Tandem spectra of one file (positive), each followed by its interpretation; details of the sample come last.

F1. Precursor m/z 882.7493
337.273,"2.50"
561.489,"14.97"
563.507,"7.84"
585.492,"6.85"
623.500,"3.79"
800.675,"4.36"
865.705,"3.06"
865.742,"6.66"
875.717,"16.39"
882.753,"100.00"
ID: Ion formula probably C56H100NO6+. Likely class: Glycerolipids. tR 10.1 min.
Peak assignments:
- 882.753 precursor
- 800.675 C50H90NO6+ (loss of C6H10)
- 623.500 C41H67O4+
- 585.492 C38H65O4+
- 561.489 C36H65O4+
- 337.273 C21H37O3+

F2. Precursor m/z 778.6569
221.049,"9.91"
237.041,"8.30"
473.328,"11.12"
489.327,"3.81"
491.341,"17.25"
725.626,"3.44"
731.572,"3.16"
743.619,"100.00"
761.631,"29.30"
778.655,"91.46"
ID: Mass differences fit NH3 to 761.631, H2O + NH3 to 743.619. tR 14.4 min.

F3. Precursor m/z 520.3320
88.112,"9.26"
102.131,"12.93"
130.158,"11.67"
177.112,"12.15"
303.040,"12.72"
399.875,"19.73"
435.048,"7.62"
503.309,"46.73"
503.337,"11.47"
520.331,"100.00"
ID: Ion formula probably C22H50NO12+. This spectrum alone may not be enough to confirm it. tR 13.0 min.
Peak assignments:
- 520.331 precursor
- 503.309 C22H47O12+ (loss of NH3)
- 177.112 C8H17O4+

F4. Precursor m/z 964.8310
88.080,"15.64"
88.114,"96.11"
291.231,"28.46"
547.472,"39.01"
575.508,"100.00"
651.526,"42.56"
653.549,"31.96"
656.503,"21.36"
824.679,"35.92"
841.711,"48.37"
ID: Ion formula probably C62H110NO6+. tR 10.0 min.
Peak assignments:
- 841.711 C53H95NO6+•
- 824.679 C52H90NO6+
- 656.503 C41H68O6+•
- 653.549 C43H73O4+
- 651.526 C42H69NO4+•
- 575.508 C40H65NO+•
- 547.472 C35H63O4+
- 291.231 C19H31O2+

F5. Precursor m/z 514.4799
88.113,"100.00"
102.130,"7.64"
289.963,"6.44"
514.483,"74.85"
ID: Ranked ion formulas (unconfirmed): C31H64NO4+ (score 0.30, explains 63%). Small ions: 88.113 C5H14N+. tR 17.6 min.

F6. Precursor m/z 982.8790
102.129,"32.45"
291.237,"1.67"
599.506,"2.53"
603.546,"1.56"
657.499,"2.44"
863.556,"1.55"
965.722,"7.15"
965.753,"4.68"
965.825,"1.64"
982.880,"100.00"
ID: Ion formula probably C63H116NO6+. tR 10.4 min.
Peak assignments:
- 982.880 precursor
- 599.506 C39H67O4+

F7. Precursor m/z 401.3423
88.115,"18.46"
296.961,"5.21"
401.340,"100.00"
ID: Ion formula probably C27H45O2+. A better scan would help confirm this. tR 11.7 min.

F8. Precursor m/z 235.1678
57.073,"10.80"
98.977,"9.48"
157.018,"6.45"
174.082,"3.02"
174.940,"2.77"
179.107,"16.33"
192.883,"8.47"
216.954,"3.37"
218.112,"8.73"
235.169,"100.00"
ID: Ion formula probably C15H23O2+. A better scan would help confirm this. tR 18.2 min.

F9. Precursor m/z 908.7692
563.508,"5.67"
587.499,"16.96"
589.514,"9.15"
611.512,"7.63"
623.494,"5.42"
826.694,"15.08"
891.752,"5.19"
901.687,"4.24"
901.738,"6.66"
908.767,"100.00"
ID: The ion is C58H102NO6+. tR 10.1 min.

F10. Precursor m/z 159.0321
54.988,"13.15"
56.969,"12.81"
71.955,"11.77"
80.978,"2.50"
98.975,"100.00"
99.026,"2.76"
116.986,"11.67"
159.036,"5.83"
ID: Reads as inorganic or metal-containing ion. tR 18.3 min.

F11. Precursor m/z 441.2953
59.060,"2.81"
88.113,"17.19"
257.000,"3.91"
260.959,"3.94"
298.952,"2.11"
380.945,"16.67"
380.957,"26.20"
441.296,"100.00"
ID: Small ions: 88.113 C5H14N+, 59.060 C2H7N2+. tR 16.3 min.

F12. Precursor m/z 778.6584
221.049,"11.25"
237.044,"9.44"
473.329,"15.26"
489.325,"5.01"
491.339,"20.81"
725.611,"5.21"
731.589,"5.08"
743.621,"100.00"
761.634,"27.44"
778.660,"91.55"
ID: Mass differences fit NH3 to 761.634, H2O + NH3 to 743.621. tR 16.1 min.

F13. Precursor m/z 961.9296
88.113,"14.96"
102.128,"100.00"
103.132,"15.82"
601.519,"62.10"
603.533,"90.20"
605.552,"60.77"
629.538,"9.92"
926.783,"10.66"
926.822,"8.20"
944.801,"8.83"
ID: Small ions: 102.128 C6H16N+, 88.113 C5H14N+. tR 10.7 min.

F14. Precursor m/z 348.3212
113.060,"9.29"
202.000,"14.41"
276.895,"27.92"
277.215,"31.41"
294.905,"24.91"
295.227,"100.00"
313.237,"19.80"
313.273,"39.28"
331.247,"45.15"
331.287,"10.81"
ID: Small ions: 113.060 C6H9O2+. tR 16.5 min.

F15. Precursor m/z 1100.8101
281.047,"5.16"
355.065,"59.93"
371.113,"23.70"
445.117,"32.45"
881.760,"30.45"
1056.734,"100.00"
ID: Reads as siloxane background ion. A better scan would help confirm this. tR 10.6 min.

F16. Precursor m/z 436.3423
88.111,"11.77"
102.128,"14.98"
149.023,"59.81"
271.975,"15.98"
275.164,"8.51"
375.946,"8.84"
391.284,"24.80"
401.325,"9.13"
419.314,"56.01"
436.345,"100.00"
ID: Ion formula probably C26H46NO4+. This spectrum alone may not be enough to confirm it. tR 15.1 min.
Peak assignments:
- 436.345 precursor
- 419.314 C26H43O4+ (loss of NH3)
- 391.284 C24H39O4+ (loss of C2H7N)
- 149.023 C8H5O3+

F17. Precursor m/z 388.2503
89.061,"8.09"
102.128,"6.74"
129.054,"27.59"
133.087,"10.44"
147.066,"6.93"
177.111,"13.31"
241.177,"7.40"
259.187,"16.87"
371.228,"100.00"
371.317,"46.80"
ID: Small ions: 133.087 C6H13O3+, 102.128 C6H16N+, 89.061 C4H9O2+. tR 16.0 min.

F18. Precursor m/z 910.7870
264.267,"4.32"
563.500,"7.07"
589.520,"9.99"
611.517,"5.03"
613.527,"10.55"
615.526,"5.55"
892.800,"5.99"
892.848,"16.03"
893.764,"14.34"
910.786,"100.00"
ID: Ion formula probably C58H104NO6+. A better scan would help confirm this. tR 10.3 min.

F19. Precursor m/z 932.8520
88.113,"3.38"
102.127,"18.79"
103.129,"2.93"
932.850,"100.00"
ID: Ion formula probably C59H112NO6+. The selected precursor is its M+2 isotope peak. tR 10.3 min.

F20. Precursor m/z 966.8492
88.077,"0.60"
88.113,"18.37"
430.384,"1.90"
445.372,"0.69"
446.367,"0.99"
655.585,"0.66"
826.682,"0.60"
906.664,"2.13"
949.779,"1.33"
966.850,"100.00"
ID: Ion formula probably C62H112NO6+. tR 10.2 min.
Peak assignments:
- 966.850 precursor
- 430.384 C29H50O2+•

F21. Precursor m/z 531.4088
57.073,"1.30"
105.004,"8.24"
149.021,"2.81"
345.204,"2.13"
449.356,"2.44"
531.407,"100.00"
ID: Ion formula probably C30H59O5S+. A better scan would help confirm this. tR 12.6 min.

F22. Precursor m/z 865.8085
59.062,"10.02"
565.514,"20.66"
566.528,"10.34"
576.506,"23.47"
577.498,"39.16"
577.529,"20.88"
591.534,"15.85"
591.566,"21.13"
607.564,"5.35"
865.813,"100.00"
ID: Ion formula probably C54H106NO6+. The selected precursor is its M+1 isotope peak. tR 10.6 min.

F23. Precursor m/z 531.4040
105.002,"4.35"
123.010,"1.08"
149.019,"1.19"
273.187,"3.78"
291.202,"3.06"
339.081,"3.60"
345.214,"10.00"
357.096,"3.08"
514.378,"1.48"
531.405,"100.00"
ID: Ion formula probably C33H55O5+. This spectrum alone may not be enough to confirm it. tR 17.2 min.

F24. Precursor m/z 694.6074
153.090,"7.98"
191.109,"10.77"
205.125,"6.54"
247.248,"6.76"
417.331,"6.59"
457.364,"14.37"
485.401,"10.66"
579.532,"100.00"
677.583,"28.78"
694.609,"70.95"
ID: Mass differences fit NH3 to 677.583. tR 10.2 min.

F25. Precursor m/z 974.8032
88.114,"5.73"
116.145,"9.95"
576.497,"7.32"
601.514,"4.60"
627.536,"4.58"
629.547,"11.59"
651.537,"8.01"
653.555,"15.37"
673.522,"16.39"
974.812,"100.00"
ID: Ion formula probably C63H106NO6+. The selected precursor is its M+2 isotope peak. tR 10.5 min.

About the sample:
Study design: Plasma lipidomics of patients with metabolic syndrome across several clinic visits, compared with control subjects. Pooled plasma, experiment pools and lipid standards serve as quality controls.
Run type: pooled QC
Data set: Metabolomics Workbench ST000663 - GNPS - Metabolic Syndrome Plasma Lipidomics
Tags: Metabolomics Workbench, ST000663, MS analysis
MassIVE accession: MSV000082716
